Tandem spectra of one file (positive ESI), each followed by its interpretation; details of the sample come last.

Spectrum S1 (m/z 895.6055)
309.257;0.12
310.260;0.03
337.252;0.05
355.261;0.19 C19H35N2O4+
356.265;0.05
373.271;0.11
374.276;0.03
412.284;0.03
430.294;0.14
431.296;0.04
448.303;1.00
449.307;0.28
450.311;0.04
Assignment: Best ion formula, uncertain: C52H83N2O10+. Likely class: Steroids and steroid derivatives. Confidence 0.84. tR 288 s.

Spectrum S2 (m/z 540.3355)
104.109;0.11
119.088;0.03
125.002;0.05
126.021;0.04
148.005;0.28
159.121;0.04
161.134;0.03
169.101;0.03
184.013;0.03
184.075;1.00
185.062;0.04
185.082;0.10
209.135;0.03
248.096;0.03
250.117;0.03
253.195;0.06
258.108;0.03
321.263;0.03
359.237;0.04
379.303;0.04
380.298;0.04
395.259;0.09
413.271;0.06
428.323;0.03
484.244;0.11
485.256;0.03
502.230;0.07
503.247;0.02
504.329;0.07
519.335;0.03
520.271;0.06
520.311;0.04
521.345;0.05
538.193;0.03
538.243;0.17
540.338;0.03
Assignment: Fragments with one fitting formula: 104.109 C5H14NO+. Tentative formulas, best first: C29H50NO6S+ (score 0.13, explains 72%). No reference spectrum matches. tR 299 s.

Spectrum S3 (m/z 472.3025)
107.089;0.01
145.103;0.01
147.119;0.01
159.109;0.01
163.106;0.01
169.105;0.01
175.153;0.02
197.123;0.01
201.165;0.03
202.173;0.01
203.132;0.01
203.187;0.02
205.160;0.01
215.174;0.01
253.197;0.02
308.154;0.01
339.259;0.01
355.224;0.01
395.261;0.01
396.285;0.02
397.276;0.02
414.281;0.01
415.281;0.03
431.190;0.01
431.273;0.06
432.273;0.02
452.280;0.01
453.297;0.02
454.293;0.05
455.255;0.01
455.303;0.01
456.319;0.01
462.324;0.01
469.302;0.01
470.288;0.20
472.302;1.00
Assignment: Composition C26H43NNaO5+; not identified further. tR 303 s.

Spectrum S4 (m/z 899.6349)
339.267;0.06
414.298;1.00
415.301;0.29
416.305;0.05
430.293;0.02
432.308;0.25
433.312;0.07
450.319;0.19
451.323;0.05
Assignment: Composition C52H87N2O10+; not identified further. This scan alone may not settle the call. Confidence 0.98. tR 304 s.
Structure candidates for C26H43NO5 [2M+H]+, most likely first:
- glycodeoxycholic acid, CC(CCC(=O)NCC(=O)O)C1CCC2C3CCC4CC(O)CCC4(C)C3CC(O)C12C, p=0.30
- Glycoursodeoxycholic acid, CC(CCC(=O)NCC(=O)O)C1CCC2C3C(O)CC4CC(O)CCC4(C)C3CCC12C, p=0.26
- Glycohyodeoxycholic acid, CC(CCC(=O)NCC(=O)O)C1CCC2C3CC(O)C4CC(O)CCC4(C)C3CCC12C, p=0.04
- none of these, p=0.40

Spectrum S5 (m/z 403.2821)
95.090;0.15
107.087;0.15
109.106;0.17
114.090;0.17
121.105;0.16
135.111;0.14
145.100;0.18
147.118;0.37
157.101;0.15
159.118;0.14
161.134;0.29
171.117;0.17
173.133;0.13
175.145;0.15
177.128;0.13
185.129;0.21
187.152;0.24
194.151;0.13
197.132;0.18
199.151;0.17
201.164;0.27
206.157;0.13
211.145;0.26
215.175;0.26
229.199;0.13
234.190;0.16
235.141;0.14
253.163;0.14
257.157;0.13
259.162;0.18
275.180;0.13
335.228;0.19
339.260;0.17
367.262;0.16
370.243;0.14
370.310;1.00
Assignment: Best ion formula, uncertain: C25H39O4+. Much of the strong signal is not assigned to this ion. tR 320 s.

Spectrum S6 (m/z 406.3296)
107.089;0.11
114.094;0.12
133.102;0.19 C10H13+
135.120;0.17
147.118;0.22 C11H15+
149.134;0.22 C11H17+
159.117;0.16 C12H15+
161.135;0.15
168.138;0.18 C10H18NO+
175.150;0.17 C13H19+
177.133;0.10
182.161;0.12
183.118;0.09 C14H15+
187.150;0.17 C14H19+
199.149;0.14 C15H19+
201.158;0.18
203.145;0.10 C14H19O+
203.170;0.09
211.150;0.15 C16H19+
215.179;0.63 C16H23+
225.164;0.14
229.159;0.12
229.198;0.20 C17H25+
234.186;0.16 C15H24NO+
241.193;0.12
243.152;0.12
243.178;0.10
243.215;0.20
260.202;0.10 C17H26NO+
262.219;0.17 C17H28NO+
321.259;0.18 C24H33+
337.253;0.10
339.267;0.24 C24H35O+
355.252;0.10
370.309;1.00 C25H40NO+
371.312;0.31
Assignment: Best ion formula, uncertain: C25H44NO3+. Likely class: Steroids and steroid derivatives. Confidence 0.57. tR 321 s.

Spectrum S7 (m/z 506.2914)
107.090;0.03
118.087;0.02
133.105;0.03
148.006;1.00
173.139;0.02
175.151;0.03
177.130;0.03
184.065;0.08 C5H14NO4S+
215.182;0.05
229.190;0.02
253.199;0.03
355.246;0.03
363.270;0.03
414.153;0.02
427.313;0.02
431.271;0.02
443.268;0.02
454.332;0.02
470.266;0.03
488.176;0.03
488.273;0.34
489.283;0.13
490.251;0.05
504.256;0.03
504.337;0.02
506.284;0.04
Assignment: C26H45NNaO5S+; most likely C26H45NO5S as [M+Na]+. No structure assigned. Confidence 0.77. tR 321 s.
Structure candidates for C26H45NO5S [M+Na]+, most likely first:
- Taurolithocholic acid, CC(CCC(=O)NCCS(=O)(=O)O)C1CCC2C3CCC4CC(O)CCC4(C)C3CCC12C, p=0.22
- CC(CCC(=O)NCCS(=O)(=O)O)C1CCC2C3CCC4CCCCC4(C)C3CC(O)C12C (in silico), p=0.09
- CC(CCC(=O)NCCS(=O)(=O)O)C1CCC2C3C(O)CC4CCCCC4(C)C3CCC12C, p=0.09
- none of these, p=0.60

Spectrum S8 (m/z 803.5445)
355.262;0.03
356.265;0.03
413.264;0.33 C24H38NaO4+
414.268;0.09
431.275;1.00
432.278;0.24
433.282;0.05
454.290;0.06
803.542;0.06 C48H76NaO8+ precursor
Assignment: Best ion formula, uncertain: C48H76NaO8+. Likely class: Steroids and steroid derivatives. Confidence 0.88. tR 323 s.
Structure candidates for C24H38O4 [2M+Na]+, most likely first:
- 7alpha-hydroxy-3-oxo-5beta-cholan-24-oate, CC(CCC(=O)O)C1CCC2C3C(O)CC4CC(=O)CCC4(C)C3CCC12C, p=0.30
- Apocholic acid, CC(CCC(=O)O)C1CCC2=C3CCC4CC(O)CCC4(C)C3CC(O)C21C, p=0.23
- CC(CCC(=O)O)C1CCC2C3CC(=O)C4CC(O)CCC4(C)C3CCC12C, p=0.14
- none of these, p=0.33

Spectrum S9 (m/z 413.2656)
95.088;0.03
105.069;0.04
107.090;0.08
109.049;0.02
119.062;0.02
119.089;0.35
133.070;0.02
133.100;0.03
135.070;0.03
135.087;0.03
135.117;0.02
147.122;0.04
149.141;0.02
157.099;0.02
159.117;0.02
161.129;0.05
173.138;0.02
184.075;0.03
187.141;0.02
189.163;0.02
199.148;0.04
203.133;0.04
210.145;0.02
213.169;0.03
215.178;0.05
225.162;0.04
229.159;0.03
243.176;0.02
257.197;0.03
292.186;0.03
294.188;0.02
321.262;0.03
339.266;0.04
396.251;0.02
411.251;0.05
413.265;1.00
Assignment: Best ion formula, uncertain: C24H38NaO4+. tR 323 s.

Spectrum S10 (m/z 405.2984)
105.074;0.10
107.088;0.12
109.104;0.10
119.087;0.11 C9H11+
133.103;0.17 C10H13+
135.118;0.15 C10H15+
145.102;0.19 C11H13+
147.118;0.15 C11H15+
149.133;0.09 C11H17+
157.103;0.10 C12H13+
159.118;0.25 C12H15+
161.134;0.13 C12H17+
171.117;0.12 C13H15+
173.134;0.12 C13H17+
185.133;0.16 C14H17+
187.149;0.16 C14H19+
199.148;0.32 C15H19+
201.166;0.14 C15H21+
209.133;0.13 C16H17+
211.151;0.11 C16H19+
213.165;0.33 C16H21+
215.179;0.16 C16H23+
225.160;0.09
227.144;0.24
227.181;0.28 C17H23+
229.160;0.11 C16H21O+
241.195;0.14 C18H25+
255.208;0.10
259.170;0.13 C17H23O2+
261.184;0.12 C17H25O2+
309.258;0.16 C23H33+
319.240;0.20 C24H31+
337.249;0.38
355.261;0.28 C24H35O2+
369.275;1.00
370.282;0.21
Assignment: Composition C25H41O4+; not identified further. Likely class: Steroids and steroid derivatives. Confidence 1.00. tR 326 s.

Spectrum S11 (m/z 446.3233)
105.071;0.16 C8H9+
119.085;0.14 C9H11+
121.103;0.20
133.107;0.18
135.120;0.26
145.104;0.18
147.120;0.15
149.135;0.15
157.099;0.15
159.120;0.15
161.132;0.34 C12H17+
172.098;0.22 C8H14NO3+
173.133;0.16 C13H17+
183.116;0.17 C14H15+
184.078;0.15
185.130;0.14
187.148;0.14 C14H19+
189.164;0.20 C14H21+
199.148;0.29 C15H19+
201.163;0.25 C15H21+
203.187;0.16
211.146;0.33
213.166;0.30 C16H21+
215.178;0.44
225.164;0.29 C17H21+
227.179;0.23 C17H23+
229.160;0.26 C16H21O+
229.193;0.23
231.176;0.18 C16H23O+
241.193;0.16
243.177;0.18 C17H23O+
297.218;0.18
321.254;0.56
339.267;1.00 C24H35O+
340.275;0.16
428.315;0.53 C27H42NO3+
Assignment: Tentatively COC1CCC2(C)C(CCC3C2CC(O)C2(C)C(C(C)CCC(=O)NCC(=O)O)CCC32)C1 or a related isomer (C27H45NO5, [M+H-H2O]+). Likely class: Steroids and steroid derivatives. Confidence 0.51. tR 331 s.
Structure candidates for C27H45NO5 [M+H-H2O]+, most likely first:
- COC1CCC2(C)C(CCC3C2CC(O)C2(C)C(C(C)CCC(=O)NCC(=O)O)CCC32)C1, p=0.34
- COC(=O)CNC(=O)CCC(C)C1CCC2C3CCC4CC(O)CCC4(C)C3CC(O)C12C (in silico), p=0.05
- COC1CC2CC(O)CCC2(C)C2CCC3(C)C(C(C)CCC(=O)NCC(=O)O)CCC3C12, p=0.04
- none of these, p=0.57

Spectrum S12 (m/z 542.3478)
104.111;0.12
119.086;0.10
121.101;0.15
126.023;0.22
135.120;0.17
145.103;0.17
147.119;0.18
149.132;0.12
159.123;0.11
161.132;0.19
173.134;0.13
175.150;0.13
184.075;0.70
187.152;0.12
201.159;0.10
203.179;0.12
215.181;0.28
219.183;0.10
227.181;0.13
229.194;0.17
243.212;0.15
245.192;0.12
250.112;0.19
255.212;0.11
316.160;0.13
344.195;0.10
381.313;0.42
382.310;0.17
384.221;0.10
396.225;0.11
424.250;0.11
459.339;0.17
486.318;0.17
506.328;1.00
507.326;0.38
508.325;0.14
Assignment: Losses from the precursor: 2 H2O to 506.328. Fragments with one fitting formula: 173.134 C13H17+, 119.086 C9H11+. Formula: undetermined. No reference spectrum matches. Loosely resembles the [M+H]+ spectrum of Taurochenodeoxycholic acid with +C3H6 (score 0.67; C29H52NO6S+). tR 332 s.

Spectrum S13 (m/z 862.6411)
337.252;0.07 C24H33O+
338.254;0.02
369.277;0.94 C25H37O2+
370.281;0.25
371.284;0.03
387.287;1.00 C25H39O3+
388.290;0.27
389.293;0.04
405.297;0.14 C25H41O4+
406.303;0.03
423.308;0.04
440.335;0.15
441.341;0.04
443.275;0.07 C34H35+
445.291;0.41 C34H37+
463.300;0.02
Assignment: Best ion formula, uncertain: C50H88NO10+. This ion alone may not settle the call. Confidence 0.84. tR 337 s.

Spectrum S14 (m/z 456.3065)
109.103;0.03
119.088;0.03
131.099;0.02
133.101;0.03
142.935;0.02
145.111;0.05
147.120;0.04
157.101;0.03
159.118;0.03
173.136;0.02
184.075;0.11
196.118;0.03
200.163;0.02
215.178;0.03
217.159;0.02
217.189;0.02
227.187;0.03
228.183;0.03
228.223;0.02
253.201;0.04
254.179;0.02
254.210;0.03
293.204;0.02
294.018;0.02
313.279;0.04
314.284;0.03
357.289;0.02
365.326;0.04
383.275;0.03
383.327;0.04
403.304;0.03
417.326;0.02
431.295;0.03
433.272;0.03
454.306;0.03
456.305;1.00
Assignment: Fragments with one fitting formula: 159.118 C12H15+, 109.103 C8H13+. Formula: undetermined. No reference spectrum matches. tR 345 s.

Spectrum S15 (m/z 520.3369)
104.109;0.13
125.002;0.06 C2H6O4P+
146.984;0.14 C4H4O4P+
184.075;1.00
185.075;0.04
258.106;0.03
313.273;0.12 C19H37O3+
314.279;0.03
337.278;0.03
459.245;0.05
520.338;0.05 C26H51NO7P+ precursor
Assignment: Tentatively the lipid LPC 18:2 (C26H50NO7P, [M+H]+). Confidence 0.54. tR 348 s.

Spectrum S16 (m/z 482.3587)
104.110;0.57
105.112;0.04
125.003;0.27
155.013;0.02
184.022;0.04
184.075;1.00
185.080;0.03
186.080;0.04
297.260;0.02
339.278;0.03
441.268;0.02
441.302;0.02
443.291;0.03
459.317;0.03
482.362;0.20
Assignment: Composition C24H53NO6P+; not identified further. Likely class: Glycerophospholipids. This scan alone may not settle the call. Confidence 0.96. tR 363 s.

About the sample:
Source given for the study: animalia
MS platform: maXis
Preparation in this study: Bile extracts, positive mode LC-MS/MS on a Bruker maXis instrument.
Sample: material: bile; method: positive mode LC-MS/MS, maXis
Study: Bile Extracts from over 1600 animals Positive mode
